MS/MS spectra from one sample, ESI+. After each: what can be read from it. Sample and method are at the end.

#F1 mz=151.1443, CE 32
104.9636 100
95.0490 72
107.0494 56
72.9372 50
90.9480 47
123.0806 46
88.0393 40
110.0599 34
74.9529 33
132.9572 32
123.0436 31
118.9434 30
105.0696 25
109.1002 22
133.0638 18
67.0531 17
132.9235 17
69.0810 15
Tentative composition C6H19N2O2+. Another ion of the same compound would help confirm this. Much of the strong signal is not assigned to this ion. Retention 0.7 min.

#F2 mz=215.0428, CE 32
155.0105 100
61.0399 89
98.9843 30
Tentative formulas, best first: C4H12N2O6P+, score 0.58; C6H12KN2O4+, score 0.16; C9H8N2NaO3+, score 0.12. If right, neutral C4H11N2O6P, [M+H]+. Under C4H12N2O6P+: main product ions: 155.0105 C3H8O5P+, 98.9843 H4O4P+. Retention 0.7 min.

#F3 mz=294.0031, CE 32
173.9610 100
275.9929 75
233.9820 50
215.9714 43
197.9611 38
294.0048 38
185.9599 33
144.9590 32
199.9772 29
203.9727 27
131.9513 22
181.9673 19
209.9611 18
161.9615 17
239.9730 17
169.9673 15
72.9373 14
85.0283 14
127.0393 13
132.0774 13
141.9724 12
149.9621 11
Likely inorganic or metal-containing ion. Estimated probability 0.80. Retention 0.7 min.

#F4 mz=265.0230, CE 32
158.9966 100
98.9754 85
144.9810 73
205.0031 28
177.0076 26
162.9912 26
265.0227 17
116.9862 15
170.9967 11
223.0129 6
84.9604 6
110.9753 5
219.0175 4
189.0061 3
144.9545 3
Probably not a sample metabolite as such: calcium adduct ion, CaC7H13O8+. Estimated probability 0.92. Retention 0.7 min.

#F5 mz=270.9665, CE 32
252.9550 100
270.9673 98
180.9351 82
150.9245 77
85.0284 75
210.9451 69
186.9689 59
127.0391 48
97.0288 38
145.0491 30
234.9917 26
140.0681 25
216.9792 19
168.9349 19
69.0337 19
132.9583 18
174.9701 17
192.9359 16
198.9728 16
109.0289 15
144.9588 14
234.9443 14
Mass differences fit H2O to 252.9550, 2 H2O to 234.9443, C2H4O2 to 210.9451. Small ions: 69.0337 C4H5O+. Retention 0.7 min.

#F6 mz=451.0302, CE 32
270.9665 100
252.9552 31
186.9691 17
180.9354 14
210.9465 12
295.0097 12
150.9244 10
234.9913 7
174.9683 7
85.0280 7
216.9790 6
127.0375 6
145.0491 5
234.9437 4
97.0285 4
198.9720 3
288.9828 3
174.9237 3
Likely inorganic or metal-containing ion. Estimated probability 0.80. Retention 0.7 min.

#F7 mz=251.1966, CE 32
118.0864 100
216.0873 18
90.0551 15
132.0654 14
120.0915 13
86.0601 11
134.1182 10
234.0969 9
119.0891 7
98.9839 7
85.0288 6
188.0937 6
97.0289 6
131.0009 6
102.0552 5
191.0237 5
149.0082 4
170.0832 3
Tentative formulas, best first: C11H27N2O4+, score 0.57. Under C11H27N2O4+: peaks explained: 134.1182 C6H16NO2+, 132.0654 C5H10NO3+, 118.0864 C5H12NO2+, 102.0552 C4H8NO2+, 97.0289 C5H5O2+, 90.0551 C3H8NO2+, 86.0601 C4H8NO+, 85.0288 C4H5O2+. Retention 0.7 min.

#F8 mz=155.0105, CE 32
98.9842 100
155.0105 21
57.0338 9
Ion formula C3H8O5P+; adduct and structure open. Estimated probability 1.00. Retention 0.7 min.
Peaks: m/z 57.0338 C3H5O+ (loss of H3PO4); m/z 98.9842 H4O4P+ (loss of C3H4O); m/z 155.0105 C3H8O5P+ precursor
Chance of each structure: Glycerol 3-phosphate, O=P(O)(O)OCC(O)CO as [M+H-H2O]+, p=0.30; glycerol 1,2-cyclic phosphate, O=P1(O)OCC(CO)O1 as [M+H]+, p=0.04; something else, p=0.66

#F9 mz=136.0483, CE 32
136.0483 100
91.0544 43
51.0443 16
Ion formula C4H7N3NaO+; adduct and structure open. Another ion of the same compound would help confirm this. Retention 0.7 min.

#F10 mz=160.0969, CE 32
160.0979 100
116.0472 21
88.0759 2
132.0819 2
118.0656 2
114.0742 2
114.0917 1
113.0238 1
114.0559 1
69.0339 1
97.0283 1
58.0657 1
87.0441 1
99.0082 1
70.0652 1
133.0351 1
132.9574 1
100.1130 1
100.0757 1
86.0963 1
[M+H]+ of C7H13NO3; a weak lead is Betonicine, C[N+]1(C)CC(O)CC1C(=O)[O-] or something close to it. Estimated probability 0.50. Retention 0.7 min.
Peaks: m/z 58.0657 C3H8N+; m/z 69.0339 C4H5O+ (loss of C3H9NO2); m/z 70.0652 C4H8N+ (loss of C3H6O3); m/z 87.0441 C4H7O2+ (loss of C3H7NO); m/z 88.0759 C4H10NO+ (loss of C3H4O2); m/z 97.0283 C5H5O2+ (loss of C2H9NO); m/z 114.0559 C5H8NO2+ (loss of C2H6O); m/z 114.0917 C6H12NO+ (loss of CH2O2); m/z 160.0979 C7H14NO3+ precursor
Chance of each structure for C7H13NO3 [M+H]+: Betonicine, C[N+]1(C)CC(O)CC1C(=O)[O-], p=0.35; 4-hydroxy-1-methylpiperidine-2-carboxylic acid, CN1CCC(O)CC1C(=O)O, p=0.04; Medicanine, O=C(O)C1CCN1CCCO, p=0.04; something else, p=0.57

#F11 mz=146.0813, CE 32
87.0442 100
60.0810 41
Ion C6H12NO3+, likely [M+H]+ of C6H11NO3; structure open. Estimated probability 0.87. Retention 0.7 min.
Peaks: m/z 60.0810 C3H10N+ (loss of C3H2O3); m/z 87.0442 C4H7O2+ (loss of C2H5NO)

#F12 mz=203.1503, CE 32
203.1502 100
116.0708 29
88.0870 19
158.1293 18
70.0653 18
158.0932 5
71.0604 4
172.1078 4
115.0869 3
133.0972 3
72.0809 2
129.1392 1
[M+H]+ of C8H18N4O2; best candidate, uncertain: Symmetric dimethylarginine, CN=C(NC)NCCCC(N)C(=O)O. Class: Carboxylic acids and derivatives. Estimated probability 0.53. The spectrum may be mixed. Retention 0.7 min.
Peaks: m/z 70.0653 C4H8N+; m/z 71.0604 C3H7N2+; m/z 72.0809 C4H10N+; m/z 88.0870 C3H10N3+; m/z 115.0869 C5H11N2O+ (loss of C3H8N2O); m/z 116.0708 C5H10NO2+ (loss of C3H9N3); m/z 133.0972 C5H13N2O2+ (loss of C3H6N2); m/z 158.0932 C6H12N3O2+ (loss of C2H7N); m/z 158.1293 C7H16N3O+ (loss of CH3NO); m/z 172.1078 C7H14N3O2+ (loss of CH5N); m/z 203.1502 C8H19N4O2+ precursor
Chance of each structure for C8H18N4O2 [M+H]+: Symmetric dimethylarginine, CN=C(NC)NCCCC(N)C(=O)O, p=0.53; N,N-dimethylarginine, [H]N=C(NCCCC(N)C(=O)O)N(C)C, p=0.12; something else, p=0.35

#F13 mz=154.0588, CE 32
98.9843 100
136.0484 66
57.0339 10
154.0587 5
Ion formula C4H9N3NaO2+; adduct and structure open. Another ion of the same compound would help confirm this. Much of the strong signal is not assigned to this ion. Retention 0.7 min.

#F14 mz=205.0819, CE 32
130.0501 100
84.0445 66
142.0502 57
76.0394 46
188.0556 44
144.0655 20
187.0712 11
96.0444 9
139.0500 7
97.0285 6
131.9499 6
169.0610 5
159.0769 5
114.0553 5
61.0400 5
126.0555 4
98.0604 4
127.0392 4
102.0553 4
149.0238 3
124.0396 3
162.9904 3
Mass differences fit NH3 to 188.0556, H2O to 187.0712, C2H5NO2 to 130.0501, C5H7NO3 to 76.0394. Small ions: 159.0769 C6H11N2O3+, 144.0655 C6H10NO3+, 142.0502 C6H8NO3+, 139.0500 C6H7N2O2+, 130.0501 C5H8NO3+, 114.0553 C5H8NO2+, 97.0285 C5H5O2+, 96.0444 C5H6NO+, 84.0445 C4H6NO+, 76.0394 C2H6NO2+. Possible markers: 84.0445 (glutamate or glutamine fragment). Retention 0.7 min.

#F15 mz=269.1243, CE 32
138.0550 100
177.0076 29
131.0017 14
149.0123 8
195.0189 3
Tentative composition C11H17N4O4+. Another ion of the same compound would help confirm this. Estimated probability 0.80. Retention 0.7 min.
Peaks: m/z 138.0550 C7H8NO2+

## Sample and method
Sample origin: Homo sapiens
Instrument: Thermo Q Exactive HF-X Orbitrap
Run type: standard
Material: NIST SRM 1950 blood plasma
Sample: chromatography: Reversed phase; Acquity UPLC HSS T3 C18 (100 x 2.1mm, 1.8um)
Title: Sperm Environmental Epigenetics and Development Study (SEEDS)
